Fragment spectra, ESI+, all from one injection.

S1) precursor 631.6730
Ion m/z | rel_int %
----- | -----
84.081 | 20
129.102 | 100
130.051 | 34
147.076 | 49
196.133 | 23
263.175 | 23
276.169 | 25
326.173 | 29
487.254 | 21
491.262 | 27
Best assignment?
Small ions: 147.076 C5H11N2O3+, 84.081 C5H10N+. Commonly read as 84.081 (lysine or pipecolate immonium), though other structures fit. Eluted at 234 s.

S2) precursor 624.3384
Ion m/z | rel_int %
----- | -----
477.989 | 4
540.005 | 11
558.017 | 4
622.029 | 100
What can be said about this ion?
Ion formula probably C32H50NO11+. The call may need more than this one scan. Some main peaks are unassigned, so the spectrum may be mixed. Eluted at 255 s.

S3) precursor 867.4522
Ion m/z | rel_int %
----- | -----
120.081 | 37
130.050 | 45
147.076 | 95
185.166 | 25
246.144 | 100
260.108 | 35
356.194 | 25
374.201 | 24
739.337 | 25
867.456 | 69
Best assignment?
Small ions: 147.076 C5H11N2O3+, 130.050 C5H8NO3+, 120.081 C8H10N+. Commonly read as 120.081 (phenylalanine immonium), though other structures fit. Eluted at 264 s.

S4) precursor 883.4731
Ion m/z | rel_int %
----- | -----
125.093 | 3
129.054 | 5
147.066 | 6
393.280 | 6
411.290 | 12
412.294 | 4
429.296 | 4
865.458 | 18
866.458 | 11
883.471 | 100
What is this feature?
Precursor loses H2O to 865.458. Eluted at 273 s.

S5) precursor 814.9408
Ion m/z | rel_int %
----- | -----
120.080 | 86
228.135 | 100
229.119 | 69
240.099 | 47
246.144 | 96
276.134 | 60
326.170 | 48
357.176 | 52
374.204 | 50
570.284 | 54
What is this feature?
Small ions: 120.080 C8H10N+. Commonly read as 120.080 (phenylalanine immonium), though other structures fit. Eluted at 311 s.

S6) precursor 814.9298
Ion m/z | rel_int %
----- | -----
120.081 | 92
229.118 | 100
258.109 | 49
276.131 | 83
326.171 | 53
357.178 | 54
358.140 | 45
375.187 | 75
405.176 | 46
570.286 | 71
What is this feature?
Small ions: 120.081 C8H10N+. Commonly read as 120.081 (phenylalanine immonium), though other structures fit. Eluted at 317 s.

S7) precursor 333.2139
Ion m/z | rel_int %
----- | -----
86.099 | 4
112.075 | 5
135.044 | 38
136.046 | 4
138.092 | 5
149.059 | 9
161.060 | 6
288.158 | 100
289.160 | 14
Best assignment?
Ion formula probably C19H29N2O3+. Eluted at 358 s.
Peak assignments: 112.075 C6H10NO+; 135.044 C8H7O2+; 138.092 C8H12NO+; 149.059 C9H9O2+; 161.060 C10H9O2+; 288.158 C17H22NO3+ loss of C2H7N

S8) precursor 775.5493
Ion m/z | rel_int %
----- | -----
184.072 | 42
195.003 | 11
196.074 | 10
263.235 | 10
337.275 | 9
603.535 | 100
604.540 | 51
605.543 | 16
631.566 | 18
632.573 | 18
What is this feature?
Not annotated. Eluted at 523 s.

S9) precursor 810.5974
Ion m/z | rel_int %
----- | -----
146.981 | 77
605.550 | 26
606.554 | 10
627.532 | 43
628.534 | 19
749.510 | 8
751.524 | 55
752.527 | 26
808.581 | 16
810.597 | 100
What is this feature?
Ion formula probably C46H85NO8P+. This scan alone may not settle the call. Eluted at 788 s.
Peak assignments: 605.550 C39H73O4+; 627.532 C41H71O4+; 751.524 C43H76O8P+ loss of C3H9N; 810.597 C46H85NO8P+ (precursor)

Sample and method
Source given for the study: food metagenome
Acquired on: maXis
This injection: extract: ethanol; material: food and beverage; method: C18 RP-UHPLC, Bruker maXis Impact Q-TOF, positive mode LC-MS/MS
Title: Global Foodomics dataset 3500
